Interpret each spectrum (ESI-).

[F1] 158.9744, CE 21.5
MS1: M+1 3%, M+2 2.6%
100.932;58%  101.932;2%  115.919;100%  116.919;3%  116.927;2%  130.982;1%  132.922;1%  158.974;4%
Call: Likely inorganic or metal-containing ion. (p = 0.80). Eluted at 1400 s.

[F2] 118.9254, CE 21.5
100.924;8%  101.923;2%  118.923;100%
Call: Likely inorganic or metal-containing ion. A better scan would help confirm this. (p = 0.78) The spectrum may be mixed. Eluted at 1400 s.

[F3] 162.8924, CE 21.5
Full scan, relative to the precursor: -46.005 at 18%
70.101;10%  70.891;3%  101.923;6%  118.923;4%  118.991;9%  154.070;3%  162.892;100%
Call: Likely inorganic or metal-containing ion. A better scan would help confirm this. (p = 0.78). Eluted at 1400 s.

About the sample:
Species: Solanum lycopersicum
Acquired on: Thermo Q Exactive Plus Orbitrap
Treatment: control (no waterlogging)
Strain: Moneymaker
Extract: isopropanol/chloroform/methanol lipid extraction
Method: C30 reversed phase, negative mode
Material: roots
Run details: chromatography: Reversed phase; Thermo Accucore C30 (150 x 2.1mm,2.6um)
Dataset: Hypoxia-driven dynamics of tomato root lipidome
